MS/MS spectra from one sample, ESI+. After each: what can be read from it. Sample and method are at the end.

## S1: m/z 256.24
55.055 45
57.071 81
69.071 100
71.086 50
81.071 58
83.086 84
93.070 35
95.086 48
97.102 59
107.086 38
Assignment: Low-mass fragments fit 97.102 C7H13+, 95.086 C7H11+, 83.086 C6H11+, 81.071 C6H9+, 71.086 C5H11+, 69.071 C5H9+. No confident formula. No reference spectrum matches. It comes off at 5.5 min.

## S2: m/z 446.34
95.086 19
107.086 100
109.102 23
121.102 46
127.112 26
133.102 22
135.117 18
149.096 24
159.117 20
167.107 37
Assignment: Low-mass fragments fit 159.117 C12H15+, 149.096 C10H13O+, 135.117 C10H15+, 127.112 C8H15O+, 109.102 C8H13+, 107.086 C8H11+, 95.086 C7H11+. No confident formula. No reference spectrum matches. It comes off at 5.0 min.

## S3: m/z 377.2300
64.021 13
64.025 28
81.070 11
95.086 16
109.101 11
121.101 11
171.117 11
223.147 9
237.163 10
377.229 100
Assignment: Low-mass fragments fit 171.117 C13H15+, 109.101 C8H13+, 95.086 C7H11+, 81.070 C6H9+. No confident formula. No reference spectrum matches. It comes off at 5.3 min.

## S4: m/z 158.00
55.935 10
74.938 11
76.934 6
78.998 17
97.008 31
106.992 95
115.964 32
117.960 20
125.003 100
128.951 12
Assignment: Reads as inorganic or metal-containing ion. This scan alone may not settle the call. It comes off at 5.1 min.

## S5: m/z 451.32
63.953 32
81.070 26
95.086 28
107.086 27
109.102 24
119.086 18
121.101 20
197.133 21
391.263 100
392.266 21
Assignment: Low-mass fragments fit 119.086 C9H11+, 109.102 C8H13+, 107.086 C8H11+, 95.086 C7H11+, 81.070 C6H9+. No confident formula. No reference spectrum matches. It comes off at 5.3 min.

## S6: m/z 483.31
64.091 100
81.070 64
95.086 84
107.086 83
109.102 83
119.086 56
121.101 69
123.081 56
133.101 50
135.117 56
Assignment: Low-mass fragments fit 135.117 C10H15+, 123.081 C8H11O+, 119.086 C9H11+, 109.102 C8H13+, 107.086 C8H11+, 95.086 C7H11+, 81.070 C6H9+. No confident formula. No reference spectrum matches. It comes off at 5.1 min.

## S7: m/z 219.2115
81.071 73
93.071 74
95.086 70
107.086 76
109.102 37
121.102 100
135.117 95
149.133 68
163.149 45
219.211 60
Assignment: Low-mass fragments fit 163.149 C12H19+, 149.133 C11H17+, 135.117 C10H15+, 109.102 C8H13+, 107.086 C8H11+, 95.086 C7H11+, 93.071 C7H9+, 81.071 C6H9+. No confident formula. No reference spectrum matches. It comes off at 5.5 min.

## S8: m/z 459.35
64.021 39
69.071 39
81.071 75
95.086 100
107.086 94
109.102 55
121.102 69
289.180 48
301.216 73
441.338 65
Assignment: Low-mass fragments fit 109.102 C8H13+, 107.086 C8H11+, 95.086 C7H11+, 81.071 C6H9+, 69.071 C5H9+. No confident formula. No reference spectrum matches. It comes off at 5.1 min.

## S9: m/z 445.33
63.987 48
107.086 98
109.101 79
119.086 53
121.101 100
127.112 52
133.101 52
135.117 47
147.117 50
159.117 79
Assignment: Low-mass fragments fit 159.117 C12H15+, 147.117 C11H15+, 135.117 C10H15+, 127.112 C8H15O+, 119.086 C9H11+, 109.101 C8H13+, 107.086 C8H11+. No confident formula. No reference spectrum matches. It comes off at 4.9 min.

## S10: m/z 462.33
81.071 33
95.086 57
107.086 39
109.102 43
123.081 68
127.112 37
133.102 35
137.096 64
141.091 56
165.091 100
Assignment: Tentative composition C28H45O5+. What was isolated is the M+1 isotope of that ion. It comes off at 5.1 min.

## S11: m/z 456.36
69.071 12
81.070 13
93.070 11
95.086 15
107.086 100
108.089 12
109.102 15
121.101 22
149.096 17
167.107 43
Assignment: Low-mass fragments fit 149.096 C10H13O+, 109.102 C8H13+, 107.086 C8H11+, 95.086 C7H11+, 93.070 C7H9+, 81.070 C6H9+, 69.071 C5H9+. No confident formula. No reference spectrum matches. It comes off at 5.3 min.

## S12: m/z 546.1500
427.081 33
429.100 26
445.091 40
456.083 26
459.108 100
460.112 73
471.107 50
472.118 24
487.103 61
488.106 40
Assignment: Tentative composition C30H25O10+. What was isolated is the M+1 isotope of that ion. It comes off at 5.5 min.

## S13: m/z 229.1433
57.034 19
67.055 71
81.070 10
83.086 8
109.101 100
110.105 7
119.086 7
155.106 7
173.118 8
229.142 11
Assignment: Low-mass fragments fit 173.118 C9H17O3+, 109.101 C8H13+, 83.086 C6H11+, 81.070 C6H9+, 67.055 C5H7+, 57.034 C3H5O+. No confident formula. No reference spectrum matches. It comes off at 5.5 min.

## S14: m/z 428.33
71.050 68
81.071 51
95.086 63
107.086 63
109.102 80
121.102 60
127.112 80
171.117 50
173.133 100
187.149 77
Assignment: Low-mass fragments fit 173.133 C13H17+, 171.117 C13H15+, 127.112 C8H15O+, 109.102 C8H13+, 107.086 C8H11+, 95.086 C7H11+, 81.071 C6H9+, 71.050 C4H7O+. No confident formula. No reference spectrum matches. It comes off at 5.0 min.

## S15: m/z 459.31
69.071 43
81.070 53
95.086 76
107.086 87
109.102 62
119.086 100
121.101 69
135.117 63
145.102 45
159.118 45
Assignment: Low-mass fragments fit 159.118 C12H15+, 145.102 C11H13+, 135.117 C10H15+, 119.086 C9H11+, 109.102 C8H13+, 107.086 C8H11+, 95.086 C7H11+, 81.070 C6H9+, 69.071 C5H9+. No confident formula. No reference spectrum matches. It comes off at 5.1 min.

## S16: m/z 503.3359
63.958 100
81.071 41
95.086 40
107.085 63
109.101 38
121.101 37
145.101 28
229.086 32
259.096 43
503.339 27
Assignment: Low-mass fragments fit 145.101 C11H13+, 109.101 C8H13+, 107.085 C8H11+, 95.086 C7H11+, 81.071 C6H9+. No confident formula. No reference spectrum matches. It comes off at 4.9 min.

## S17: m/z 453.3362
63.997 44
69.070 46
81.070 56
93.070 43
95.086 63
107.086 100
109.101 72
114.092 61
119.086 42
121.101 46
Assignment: Low-mass fragments fit 119.086 C9H11+, 114.092 C6H12NO+, 109.101 C8H13+, 107.086 C8H11+, 95.086 C7H11+, 93.070 C7H9+, 81.070 C6H9+, 69.070 C5H9+. No confident formula. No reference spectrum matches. It comes off at 5.2 min.

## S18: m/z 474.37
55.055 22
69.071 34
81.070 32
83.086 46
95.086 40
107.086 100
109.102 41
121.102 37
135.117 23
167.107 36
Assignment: Low-mass fragments fit 135.117 C10H15+, 109.102 C8H13+, 107.086 C8H11+, 95.086 C7H11+, 83.086 C6H11+, 81.070 C6H9+, 69.071 C5H9+, 55.055 C4H7+. No confident formula. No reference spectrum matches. It comes off at 5.3 min.

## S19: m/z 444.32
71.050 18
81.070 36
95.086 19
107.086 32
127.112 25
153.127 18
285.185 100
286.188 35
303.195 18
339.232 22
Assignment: Tentative composition C28H43O4+. What was isolated is the M+1 isotope of that ion. It comes off at 5.0 min.

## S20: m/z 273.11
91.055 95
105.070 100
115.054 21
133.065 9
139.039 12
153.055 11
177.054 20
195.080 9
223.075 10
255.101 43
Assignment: Low-mass fragments fit 115.054 C9H7+, 105.070 C8H9+, 91.055 C7H7+. Possible markers: 91.055 (benzyl or tropylium). No confident formula. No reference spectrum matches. It comes off at 4.9 min.

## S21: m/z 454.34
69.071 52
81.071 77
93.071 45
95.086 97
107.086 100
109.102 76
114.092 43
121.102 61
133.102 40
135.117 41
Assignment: C30H45O3+; most likely C30H46O4 as [M+H-H2O]+. No structure assigned. What was isolated is the M+1 isotope of that ion. It comes off at 5.1 min.

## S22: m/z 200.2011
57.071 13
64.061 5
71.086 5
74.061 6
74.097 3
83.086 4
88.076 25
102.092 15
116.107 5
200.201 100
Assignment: Low-mass fragments fit 116.107 C6H14NO+, 102.092 C5H12NO+, 88.076 C4H10NO+, 83.086 C6H11+, 74.097 C4H12N+, 74.061 C3H8NO+, 71.086 C5H11+, 57.071 C4H9+. No confident formula. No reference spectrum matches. It comes off at 5.4 min.

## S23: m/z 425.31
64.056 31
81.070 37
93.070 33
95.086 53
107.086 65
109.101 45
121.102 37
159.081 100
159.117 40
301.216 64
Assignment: Low-mass fragments fit 159.117 C12H15+, 109.101 C8H13+, 107.086 C8H11+, 95.086 C7H11+, 93.070 C7H9+, 81.070 C6H9+. No confident formula. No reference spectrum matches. It comes off at 5.2 min.

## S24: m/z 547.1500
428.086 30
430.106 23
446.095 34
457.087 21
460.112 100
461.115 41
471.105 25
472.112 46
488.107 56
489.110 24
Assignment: Tentative composition C30H25O10+. What was isolated is the M+2 isotope of that ion. It comes off at 5.5 min.

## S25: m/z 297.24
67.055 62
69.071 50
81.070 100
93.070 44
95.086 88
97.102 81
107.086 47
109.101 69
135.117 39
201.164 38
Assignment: Low-mass fragments fit 97.102 C7H13+, 95.086 C7H11+, 93.070 C7H9+, 81.070 C6H9+, 69.071 C5H9+, 67.055 C5H7+. No confident formula. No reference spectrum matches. It comes off at 5.0 min.

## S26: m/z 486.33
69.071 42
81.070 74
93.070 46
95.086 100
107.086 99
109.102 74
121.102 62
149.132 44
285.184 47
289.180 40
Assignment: Low-mass fragments fit 149.132 C11H17+, 109.102 C8H13+, 107.086 C8H11+, 95.086 C7H11+, 93.070 C7H9+, 81.070 C6H9+, 69.071 C5H9+. No confident formula. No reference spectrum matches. It comes off at 5.3 min.

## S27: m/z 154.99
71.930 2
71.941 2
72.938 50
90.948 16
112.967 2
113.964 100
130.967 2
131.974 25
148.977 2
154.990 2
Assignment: Reads as inorganic or metal-containing ion. It comes off at 5.1 min.

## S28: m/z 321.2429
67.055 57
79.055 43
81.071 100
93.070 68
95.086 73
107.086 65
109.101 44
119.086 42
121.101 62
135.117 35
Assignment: Low-mass fragments fit 135.117 C10H15+, 119.086 C9H11+, 109.101 C8H13+, 107.086 C8H11+, 95.086 C7H11+, 93.070 C7H9+, 81.071 C6H9+, 79.055 C6H7+, 67.055 C5H7+. No confident formula. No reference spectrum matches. It comes off at 5.1 min.

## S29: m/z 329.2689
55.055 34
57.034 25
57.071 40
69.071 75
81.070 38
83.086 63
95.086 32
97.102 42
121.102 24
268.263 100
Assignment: Low-mass fragments fit 97.102 C7H13+, 95.086 C7H11+, 83.086 C6H11+, 81.070 C6H9+, 69.071 C5H9+, 57.071 C4H9+, 57.034 C3H5O+, 55.055 C4H7+. No confident formula. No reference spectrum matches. It comes off at 5.0 min.

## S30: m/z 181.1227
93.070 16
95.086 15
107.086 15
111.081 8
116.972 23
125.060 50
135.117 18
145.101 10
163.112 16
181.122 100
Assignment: Low-mass fragments fit 163.112 C11H15O+, 135.117 C10H15+, 125.060 C7H9O2+, 111.081 C7H11O+, 107.086 C8H11+, 95.086 C7H11+, 93.070 C7H9+. No confident formula. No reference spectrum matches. It comes off at 5.1 min.

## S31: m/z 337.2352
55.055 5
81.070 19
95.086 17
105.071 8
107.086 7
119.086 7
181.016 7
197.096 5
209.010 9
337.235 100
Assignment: Low-mass fragments fit 119.086 C9H11+, 107.086 C8H11+, 105.071 C8H9+, 95.086 C7H11+, 81.070 C6H9+, 55.055 C4H7+. No confident formula. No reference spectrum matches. It comes off at 4.9 min.

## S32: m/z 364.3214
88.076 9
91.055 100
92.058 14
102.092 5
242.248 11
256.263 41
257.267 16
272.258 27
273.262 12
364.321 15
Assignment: Low-mass fragments fit 102.092 C5H12NO+, 91.055 C7H7+, 88.076 C4H10NO+. Possible markers: 91.055 (benzyl or tropylium). No confident formula. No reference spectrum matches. It comes off at 5.0 min.

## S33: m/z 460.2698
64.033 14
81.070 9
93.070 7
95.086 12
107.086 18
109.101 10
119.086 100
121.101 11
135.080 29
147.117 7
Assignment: Low-mass fragments fit 147.117 C11H15+, 135.080 C9H11O+, 119.086 C9H11+, 109.101 C8H13+, 107.086 C8H11+, 95.086 C7H11+, 93.070 C7H9+, 81.070 C6H9+. No confident formula. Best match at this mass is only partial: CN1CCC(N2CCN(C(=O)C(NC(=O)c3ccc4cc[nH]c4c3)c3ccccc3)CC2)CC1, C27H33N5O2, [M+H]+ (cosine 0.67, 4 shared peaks). It comes off at 4.9 min.

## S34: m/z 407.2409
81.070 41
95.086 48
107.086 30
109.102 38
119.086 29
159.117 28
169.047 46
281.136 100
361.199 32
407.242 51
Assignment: Low-mass fragments fit 159.117 C12H15+, 119.086 C9H11+, 109.102 C8H13+, 107.086 C8H11+, 95.086 C7H11+, 81.070 C6H9+. No confident formula. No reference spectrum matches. It comes off at 5.1 min.

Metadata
Organism: Euphorbiaceae
MS platform: Q-Exactive Plus
Study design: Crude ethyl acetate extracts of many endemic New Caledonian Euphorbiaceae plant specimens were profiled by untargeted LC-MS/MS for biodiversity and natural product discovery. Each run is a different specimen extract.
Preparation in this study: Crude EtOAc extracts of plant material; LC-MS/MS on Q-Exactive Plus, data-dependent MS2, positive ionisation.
Setting: New Caledonia
Extract: ethyl acetate
Material: plant crude extract
Method: Q-Exactive Plus, ddMS2, positive mode
Title: New Caledonian Euphorbiaceae part2
Repository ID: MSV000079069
